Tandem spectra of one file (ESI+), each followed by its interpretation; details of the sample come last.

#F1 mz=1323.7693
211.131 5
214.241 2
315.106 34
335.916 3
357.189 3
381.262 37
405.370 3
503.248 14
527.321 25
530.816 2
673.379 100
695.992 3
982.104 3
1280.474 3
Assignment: Ion formula C64H116NaO26+; adduct and structure open. Some main peaks are unassigned, so the spectrum may be mixed. tR 19.0 min.

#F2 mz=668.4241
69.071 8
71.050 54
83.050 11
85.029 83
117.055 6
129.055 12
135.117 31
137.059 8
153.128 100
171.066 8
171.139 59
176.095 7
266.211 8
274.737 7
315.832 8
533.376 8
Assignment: Tentatively Rha-Rha-C10-C10, CCCCCCCC(CC(=O)O)OC(=O)CC(CCCCCCC)OC1OC(C)C(O)C(O)C1OC1OC(C)C(O)C(O)C1O or a related isomer (C32H58O13, [M+NH4]+). tR 19.5 min.
Possible structures for C32H58O13 [M+NH4]+ (probability): Rha-Rha-C10-C10, CCCCCCCC(CC(=O)O)OC(=O)CC(CCCCCCC)OC1OC(C)C(O)C(O)C1OC1OC(C)C(O)C(O)C1O, p=26%; CCCCCCCC(CC(=O)O)OC(=O)CC(CCCCCCC)OC1OC(C)C(O)C(OC2OC(C)C(O)C(O)C2O)C1O, p=15%; other, p=59%
Annotated peaks: m/z 69.071 C5H9+; m/z 71.050 C4H7O+; m/z 83.050 C5H7O+; m/z 85.029 C4H5O2+; m/z 117.055 C5H9O3+; m/z 129.055 C6H9O3+; m/z 135.117 C10H15+; m/z 137.059 C8H9O2+; m/z 153.128 C10H17O+; m/z 171.066 C8H11O4+; m/z 171.139 C10H19O2+

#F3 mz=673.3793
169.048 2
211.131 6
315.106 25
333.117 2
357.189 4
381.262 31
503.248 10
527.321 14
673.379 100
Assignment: Tentatively Rha-Rha-C10-C10, CCCCCCCC(CC(=O)O)OC(=O)CC(CCCCCCC)OC1OC(C)C(O)C(O)C1OC1OC(C)C(O)C(O)C1O or a related isomer (C32H58O13, [M+Na]+). tR 19.6 min.
Possible structures for C32H58O13 [M+Na]+ (probability): Rha-Rha-C10-C10, CCCCCCCC(CC(=O)O)OC(=O)CC(CCCCCCC)OC1OC(C)C(O)C(O)C1OC1OC(C)C(O)C(O)C1O, p=66%; CCCCCCCC(CC(=O)O)OC(=O)CC(CCCCCCC)OC1OC(C)C(O)C(OC2OC(C)C(O)C(O)C2O)C1O, p=6%; CCCCCCCC(CC(=O)O)OC(=O)CC(CCCCCCC)OC1(OC2OC(C)C(O)C(O)C2O)COC(C)C(O)C1O, p=5%; CCCCCC(C)C(CC(=O)O)OC(=O)CC(OC1OC(C)C(O)C(O)C1OC1OC(C)C(O)C(O)C1O)C(C)CCCCC, p=4%; other, p=19%
Annotated peaks: m/z 169.048 C6H10NaO4+; m/z 211.131 C10H20NaO3+; m/z 315.106 C12H20NaO8+; m/z 333.117 C12H22NaO9+; m/z 381.262 C20H38NaO5+; m/z 503.248 C22H40NaO11+; m/z 527.321 C26H48NaO9+; m/z 673.379 precursor

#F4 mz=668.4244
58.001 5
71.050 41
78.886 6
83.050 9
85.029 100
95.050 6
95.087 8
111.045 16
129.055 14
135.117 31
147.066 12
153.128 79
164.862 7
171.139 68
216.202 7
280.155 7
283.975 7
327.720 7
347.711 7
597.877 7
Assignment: Tentatively Rha-Rha-C10-C10, CCCCCCCC(CC(=O)O)OC(=O)CC(CCCCCCC)OC1OC(C)C(O)C(O)C1OC1OC(C)C(O)C(O)C1O or a related isomer (C32H58O13, [M+NH4]+). tR 20.5 min.
Possible structures for C32H58O13 [M+NH4]+ (probability): Rha-Rha-C10-C10, CCCCCCCC(CC(=O)O)OC(=O)CC(CCCCCCC)OC1OC(C)C(O)C(O)C1OC1OC(C)C(O)C(O)C1O, p=26%; CCCCCCCC(CC(=O)O)OC(=O)CC(CCCCCCC)OC1OC(C)C(O)C(OC2OC(C)C(O)C(O)C2O)C1O, p=15%; other, p=59%
Annotated peaks: m/z 71.050 C4H7O+; m/z 83.050 C5H7O+; m/z 85.029 C4H5O2+; m/z 95.050 C6H7O+; m/z 95.087 C7H11+; m/z 111.045 C6H7O2+; m/z 129.055 C6H9O3+; m/z 135.117 C10H15+; m/z 147.066 C6H11O4+; m/z 153.128 C10H17O+; m/z 171.139 C10H19O2+

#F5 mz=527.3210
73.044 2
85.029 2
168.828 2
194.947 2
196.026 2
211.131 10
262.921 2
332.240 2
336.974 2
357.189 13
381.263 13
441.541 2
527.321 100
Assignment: [M+Na]+ of C26H48O9; probably Rha-C10-C10, CCCCCCCC(CC(=O)O)OC(=O)CC(CCCCCCC)OC1OC(C)C(O)C(O)C1O or a near isomer. Likely class: Fatty Acyls. tR 20.7 min.
Possible structures for C26H48O9 [M+Na]+ (probability): Rha-C10-C10, CCCCCCCC(CC(=O)O)OC(=O)CC(CCCCCCC)OC1OC(C)C(O)C(O)C1O, p=30%; CCCCCCCCC(OC(=O)CC(CCCCCCC)OC1OC(C)C(O)C(O)C1O)C(=O)O, p=4%; other, p=66%
Annotated peaks: m/z 85.029 C4H5O2+; m/z 211.131 C10H20NaO3+; m/z 357.189 C16H30NaO7+; m/z 381.263 C20H38NaO5+; m/z 527.321 precursor

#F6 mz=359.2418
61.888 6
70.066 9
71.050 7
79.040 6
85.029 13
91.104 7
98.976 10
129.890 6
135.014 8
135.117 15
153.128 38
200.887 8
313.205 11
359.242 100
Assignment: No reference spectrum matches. Formula: undetermined. Fragments with one fitting formula: 153.128 C10H17O+, 135.117 C10H15+, 85.029 C4H5O2+, 71.050 C4H7O+. tR 20.8 min.

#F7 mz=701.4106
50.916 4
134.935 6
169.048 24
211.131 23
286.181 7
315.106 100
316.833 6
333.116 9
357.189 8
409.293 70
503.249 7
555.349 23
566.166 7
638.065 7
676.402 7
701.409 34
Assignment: Tentatively CCCCCCCCCC(CC(=O)O)OC(=O)CC(CCCCCCC)OC1OC(C)C(O)C(O)C1OC1OC(C)C(O)C(O)C1O or a related isomer (C34H62O13, [M+Na]+). Likely class: Fatty Acyls. tR 20.9 min.
Possible structures for C34H62O13 [M+Na]+ (probability): CCCCCCCCCC(CC(=O)O)OC(=O)CC(CCCCCCC)OC1OC(C)C(O)C(O)C1OC1OC(C)C(O)C(O)C1O, p=18%; CCCCCCCCCC(CC(=O)O)OC(=O)CC(CCCCCCC)OC1OC(C)C(O)C(O)C1(O)C1OC(C)C(O)C(O)C1O, p=3%; other, p=79%
Annotated peaks: m/z 169.048 C6H10NaO4+; m/z 211.131 C10H20NaO3+; m/z 315.106 C12H20NaO8+; m/z 333.116 C12H22NaO9+; m/z 409.293 C22H42NaO5+; m/z 701.409 precursor

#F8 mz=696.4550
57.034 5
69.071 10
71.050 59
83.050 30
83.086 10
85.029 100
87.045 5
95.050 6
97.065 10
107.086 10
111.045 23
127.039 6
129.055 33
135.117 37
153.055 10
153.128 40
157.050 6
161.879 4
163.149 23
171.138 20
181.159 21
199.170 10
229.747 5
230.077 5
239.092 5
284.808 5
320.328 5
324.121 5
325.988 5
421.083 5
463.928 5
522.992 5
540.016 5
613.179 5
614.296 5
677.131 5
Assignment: Tentatively CCCCCCCCCC(CC(=O)OC(CCCCCCC)CC(=O)O)OC1OC(C)C(O)C(O)C1OC1OC(C)C(O)C(O)C1O or a related isomer (C34H62O13, [M+NH4]+). Likely class: Fatty Acyls. tR 20.9 min.
Possible structures for C34H62O13 [M+NH4]+ (probability): CCCCCCCCCC(CC(=O)OC(CCCCCCC)CC(=O)O)OC1OC(C)C(O)C(O)C1OC1OC(C)C(O)C(O)C1O, p=10%; CCCCCCCCCC(CC(=O)O)OC(=O)CC(CCCCCCC)OC1OC(C)C(O)C(O)C1OC1OC(C)C(O)C(O)C1O, p=6%; other, p=84%
Annotated peaks: m/z 57.034 C3H5O+; m/z 69.071 C5H9+; m/z 71.050 C4H7O+; m/z 83.050 C5H7O+; m/z 83.086 C6H11+; m/z 85.029 C4H5O2+; m/z 87.045 C4H7O2+; m/z 95.050 C6H7O+; m/z 97.065 C6H9O+; m/z 107.086 C8H11+; m/z 111.045 C6H7O2+; m/z 127.039 C6H7O3+; m/z 129.055 C6H9O3+; m/z 135.117 C10H15+; m/z 153.055 C8H9O3+; m/z 153.128 C10H17O+; m/z 157.050 C7H9O4+; m/z 163.149 C12H19+; m/z 171.138 C10H19O2+; m/z 181.159 C12H21O+; m/z 199.170 C12H23O2+; m/z 239.092 C12H15O5+

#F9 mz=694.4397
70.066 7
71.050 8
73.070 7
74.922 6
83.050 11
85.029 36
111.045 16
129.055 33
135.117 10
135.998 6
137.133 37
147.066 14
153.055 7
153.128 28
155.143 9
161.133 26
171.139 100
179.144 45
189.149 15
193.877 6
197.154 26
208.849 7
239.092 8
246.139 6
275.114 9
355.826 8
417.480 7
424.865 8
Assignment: Ion C34H64NO13+, likely [M+NH4]+ of C34H60O13; structure open. Likely class: Fatty Acyls. tR 20.9 min.
Possible structures for C34H60O13 [M+NH4]+ (probability): CCCCCCC=CCC(CC(=O)O)OC(=O)CC(CCCCCCC)OC1OC(C)C(O)C(O)C1OC1OC(C)C(O)C(O)C1O, p=10%; CCCCCC=CCCC(CC(=O)OC(CCCCCCC)CC(=O)O)OC1OC(C)C(O)C(O)C1OC1OC(C)C(O)C(O)C1O, p=4%; CCCCCCCCCC(=CC(=O)O)OC(=O)CC(CCCCCCC)OC1OC(C)C(O)C(O)C1OC1OC(C)C(O)C(O)C1O, p=3%; other, p=83%
Annotated peaks: m/z 71.050 C4H7O+; m/z 83.050 C5H7O+; m/z 85.029 C4H5O2+; m/z 111.045 C6H7O2+; m/z 129.055 C6H9O3+; m/z 135.117 C10H15+; m/z 137.133 C10H17+; m/z 147.066 C6H11O4+; m/z 153.055 C8H9O3+; m/z 153.128 C10H17O+; m/z 155.143 C10H19O+; m/z 161.133 C12H17+; m/z 171.139 C10H19O2+; m/z 179.144 C12H19O+; m/z 189.149 C10H21O3+; m/z 197.154 C12H21O2+; m/z 239.092 C12H15O5+; m/z 275.114 C12H19O7+

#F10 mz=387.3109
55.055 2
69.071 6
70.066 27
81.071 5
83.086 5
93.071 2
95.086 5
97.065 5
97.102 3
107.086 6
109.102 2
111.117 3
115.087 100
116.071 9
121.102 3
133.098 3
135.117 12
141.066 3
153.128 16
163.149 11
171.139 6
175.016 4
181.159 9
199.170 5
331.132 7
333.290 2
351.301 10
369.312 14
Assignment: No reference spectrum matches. Formula: undetermined. Fragments with one fitting formula: 171.139 C10H19O2+, 163.149 C12H19+, 153.128 C10H17O+, 135.117 C10H15+, 116.071 C5H10NO2+, 115.087 C5H11N2O+, 107.086 C8H11+, 83.086 C6H11+. tR 21.0 min.

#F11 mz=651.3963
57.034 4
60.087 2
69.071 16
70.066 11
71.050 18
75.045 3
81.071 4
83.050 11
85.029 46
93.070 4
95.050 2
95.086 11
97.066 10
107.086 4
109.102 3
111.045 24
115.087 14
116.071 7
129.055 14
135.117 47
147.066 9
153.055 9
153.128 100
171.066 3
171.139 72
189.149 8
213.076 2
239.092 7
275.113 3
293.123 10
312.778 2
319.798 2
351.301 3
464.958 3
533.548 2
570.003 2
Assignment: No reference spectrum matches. Formula: undetermined. Fragments with one fitting formula: 171.139 C10H19O2+, 153.128 C10H17O+, 153.055 C8H9O3+, 147.066 C6H11O4+, 135.117 C10H15+, 129.055 C6H9O3+, 116.071 C5H10NO2+, 115.087 C5H11N2O+, 111.045 C6H7O2+, 97.066 C6H9O+, 95.086 C7H11+, 85.029 C4H5O2+, 83.050 C5H7O+. tR 21.0 min.

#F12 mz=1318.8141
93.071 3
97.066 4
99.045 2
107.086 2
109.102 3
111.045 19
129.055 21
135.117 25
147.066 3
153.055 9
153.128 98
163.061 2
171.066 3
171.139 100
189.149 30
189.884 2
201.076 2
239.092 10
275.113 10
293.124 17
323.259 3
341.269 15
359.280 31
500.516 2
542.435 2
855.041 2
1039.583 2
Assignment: Tentative composition C64H120NO26+. tR 21.0 min.
Annotated peaks: m/z 97.066 C6H9O+; m/z 111.045 C6H7O2+; m/z 129.055 C6H9O3+; m/z 135.117 C10H15+; m/z 153.055 C8H9O3+; m/z 153.128 C10H17O+; m/z 171.139 C10H19O2+; m/z 189.149 C10H21O3+; m/z 239.092 C12H15O5+; m/z 275.113 C12H19O7+; m/z 293.124 C12H21O8+; m/z 341.269 C20H37O4+; m/z 359.280 C20H39O5+

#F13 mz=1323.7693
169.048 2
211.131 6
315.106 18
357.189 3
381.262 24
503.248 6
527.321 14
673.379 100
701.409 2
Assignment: Ion formula C64H116NaO26+; adduct and structure open. Some main peaks are unassigned, so the spectrum may be mixed. tR 21.0 min.

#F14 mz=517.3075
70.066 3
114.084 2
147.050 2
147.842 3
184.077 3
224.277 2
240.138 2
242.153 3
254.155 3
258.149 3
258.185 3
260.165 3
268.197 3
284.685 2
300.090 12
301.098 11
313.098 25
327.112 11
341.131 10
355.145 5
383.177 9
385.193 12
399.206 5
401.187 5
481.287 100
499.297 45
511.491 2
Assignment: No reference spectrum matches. Formula: undetermined. Precursor loses H2O to 499.297, 2 H2O to 481.287. tR 21.0 min.

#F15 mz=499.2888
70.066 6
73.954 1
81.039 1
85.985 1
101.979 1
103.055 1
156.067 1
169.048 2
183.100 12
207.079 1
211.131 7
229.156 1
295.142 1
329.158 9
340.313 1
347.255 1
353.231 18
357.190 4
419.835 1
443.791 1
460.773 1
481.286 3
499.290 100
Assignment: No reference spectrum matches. Formula: undetermined. Precursor loses C6H10O4 to 353.231. tR 21.1 min.

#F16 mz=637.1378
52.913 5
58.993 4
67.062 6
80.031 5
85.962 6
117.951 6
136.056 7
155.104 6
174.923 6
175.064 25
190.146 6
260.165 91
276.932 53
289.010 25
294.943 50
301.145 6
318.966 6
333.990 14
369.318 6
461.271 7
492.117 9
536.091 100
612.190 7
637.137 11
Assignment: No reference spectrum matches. Candidate ion formulas, none certain: C20H31N4NaO16P+ 0.58. If right, neutral C20H31N4O16P, [M+Na]+. If C20H31N4NaO16P+: fragment formulas: 536.091 C16H24N3NaO14P+, 260.165 C16H22NO2+, 155.104 C7H16NaO2+. tR 21.1 min.

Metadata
Source: Pseudomonas putida
Acquired on: Q Exactive
Preparation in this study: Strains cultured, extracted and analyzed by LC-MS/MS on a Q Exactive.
Strain: NA-1
Dataset: Tiny Earth JGI strains Batch 1
Keywords: Tiny Earth, JGI, Antibiotic Discovery
MassIVE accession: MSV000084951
